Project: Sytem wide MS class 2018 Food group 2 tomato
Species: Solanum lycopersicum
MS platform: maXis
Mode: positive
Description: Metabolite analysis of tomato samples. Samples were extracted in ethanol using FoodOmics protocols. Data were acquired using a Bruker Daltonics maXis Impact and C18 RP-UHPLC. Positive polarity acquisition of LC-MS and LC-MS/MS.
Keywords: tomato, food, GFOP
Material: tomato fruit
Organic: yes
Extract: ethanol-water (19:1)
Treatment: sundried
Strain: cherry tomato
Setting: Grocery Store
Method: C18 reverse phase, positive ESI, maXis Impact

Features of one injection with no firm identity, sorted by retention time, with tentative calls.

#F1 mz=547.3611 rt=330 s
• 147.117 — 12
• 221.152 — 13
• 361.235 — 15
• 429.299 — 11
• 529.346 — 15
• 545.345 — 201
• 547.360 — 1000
Ion formula probably C30H52NaO7+.

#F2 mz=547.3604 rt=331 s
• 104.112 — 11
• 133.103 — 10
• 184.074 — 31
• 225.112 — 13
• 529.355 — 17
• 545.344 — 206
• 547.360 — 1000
Ion formula probably C30H52NaO7+.

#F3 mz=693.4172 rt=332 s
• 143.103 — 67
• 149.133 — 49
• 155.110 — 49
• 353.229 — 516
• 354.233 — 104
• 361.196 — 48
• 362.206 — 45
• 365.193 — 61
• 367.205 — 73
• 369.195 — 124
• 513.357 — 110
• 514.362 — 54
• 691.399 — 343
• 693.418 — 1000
Ion formula probably C36H62NaO11+. A better scan would help confirm this. Confidence 0.72.
Annotated peaks: 693.418 C36H62NaO11+ (precursor); 513.357 C30H50NaO5+; 367.205 C27H27O+; 365.193 C18H30NaO6+; 361.196 C28H25+; 353.229 C18H34NaO5+; 149.133 C11H17+

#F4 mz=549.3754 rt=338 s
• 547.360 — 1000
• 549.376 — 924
Candidate ion formulas, none certain: C27H53N2O9+ 0.48.

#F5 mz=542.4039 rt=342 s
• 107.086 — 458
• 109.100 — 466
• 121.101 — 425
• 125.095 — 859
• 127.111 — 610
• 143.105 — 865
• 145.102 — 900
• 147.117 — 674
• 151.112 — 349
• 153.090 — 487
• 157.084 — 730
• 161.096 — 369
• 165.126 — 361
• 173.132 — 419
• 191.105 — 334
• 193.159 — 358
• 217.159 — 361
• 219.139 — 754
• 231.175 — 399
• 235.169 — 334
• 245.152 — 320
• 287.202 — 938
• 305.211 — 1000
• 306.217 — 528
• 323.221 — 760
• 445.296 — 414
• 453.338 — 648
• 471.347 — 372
Ion formula probably C30H56NO7+. A better scan would help confirm this.

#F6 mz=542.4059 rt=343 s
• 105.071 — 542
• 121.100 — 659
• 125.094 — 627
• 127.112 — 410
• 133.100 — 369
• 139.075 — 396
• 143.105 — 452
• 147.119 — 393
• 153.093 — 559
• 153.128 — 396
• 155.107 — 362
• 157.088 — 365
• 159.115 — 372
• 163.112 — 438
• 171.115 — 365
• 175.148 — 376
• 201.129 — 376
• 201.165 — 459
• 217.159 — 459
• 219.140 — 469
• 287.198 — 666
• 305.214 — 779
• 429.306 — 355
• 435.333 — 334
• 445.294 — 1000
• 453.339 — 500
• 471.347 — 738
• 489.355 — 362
Ion formula probably C30H56NO7+.

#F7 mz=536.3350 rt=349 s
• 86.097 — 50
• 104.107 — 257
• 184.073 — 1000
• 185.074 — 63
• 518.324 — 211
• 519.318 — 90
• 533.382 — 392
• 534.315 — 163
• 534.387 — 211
Tentatively the lipid LPC 18:2;O (C26H50NO8P, [M+H]+). Confidence 0.88.
Annotated peaks: 518.324 C26H49NO7P+ (loss of H2O); 184.073 C5H15NO4P+; 104.107 C5H14NO+; 86.097 C5H12N+

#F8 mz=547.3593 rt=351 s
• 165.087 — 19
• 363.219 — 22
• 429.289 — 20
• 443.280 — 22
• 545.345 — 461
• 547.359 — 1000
Ion formula probably C30H52NaO7+. A better scan would help confirm this.

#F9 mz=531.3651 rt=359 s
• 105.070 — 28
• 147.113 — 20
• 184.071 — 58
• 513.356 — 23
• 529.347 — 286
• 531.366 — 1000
Ion formula probably C30H52NaO6+. A better scan would help confirm this.

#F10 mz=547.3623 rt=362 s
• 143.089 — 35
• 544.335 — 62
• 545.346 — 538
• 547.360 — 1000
Ion formula probably C30H52NaO7+. A better scan would help confirm this.

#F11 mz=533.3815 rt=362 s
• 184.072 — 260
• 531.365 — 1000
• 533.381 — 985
Ion formula probably C30H54NaO6+. A better scan would help confirm this.

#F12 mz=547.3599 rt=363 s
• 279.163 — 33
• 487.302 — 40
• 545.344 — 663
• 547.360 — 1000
Ion formula probably C30H52NaO7+. A better scan would help confirm this.

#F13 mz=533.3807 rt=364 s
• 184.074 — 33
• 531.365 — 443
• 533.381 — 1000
Ion formula probably C30H54NaO6+.

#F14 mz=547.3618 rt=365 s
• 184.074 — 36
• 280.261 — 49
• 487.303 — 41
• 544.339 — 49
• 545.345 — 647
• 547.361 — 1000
Ion formula probably C30H52NaO7+. A better scan would help confirm this.

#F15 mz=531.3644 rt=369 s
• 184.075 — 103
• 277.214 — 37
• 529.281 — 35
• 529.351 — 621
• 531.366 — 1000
Composition C30H52NaO6+; not identified further. A better scan would help confirm this.

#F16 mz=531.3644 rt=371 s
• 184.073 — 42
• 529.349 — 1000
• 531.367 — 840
Composition C30H52NaO6+; not identified further.

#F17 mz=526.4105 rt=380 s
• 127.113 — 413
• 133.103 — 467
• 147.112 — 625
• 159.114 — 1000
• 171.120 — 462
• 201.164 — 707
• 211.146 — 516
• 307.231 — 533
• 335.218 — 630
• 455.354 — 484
Ion formula probably C30H56NO6+. Some main peaks are unassigned, so the spectrum may be mixed.

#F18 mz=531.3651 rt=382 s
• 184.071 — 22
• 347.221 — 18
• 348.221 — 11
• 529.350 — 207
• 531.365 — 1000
Ion formula probably C30H52NaO6+.

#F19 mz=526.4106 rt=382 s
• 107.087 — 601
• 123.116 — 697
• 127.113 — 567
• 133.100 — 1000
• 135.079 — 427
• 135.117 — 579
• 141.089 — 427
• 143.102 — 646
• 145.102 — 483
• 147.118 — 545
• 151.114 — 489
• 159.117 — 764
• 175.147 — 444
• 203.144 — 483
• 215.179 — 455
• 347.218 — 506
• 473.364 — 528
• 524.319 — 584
Ion formula probably C30H56NO6+.
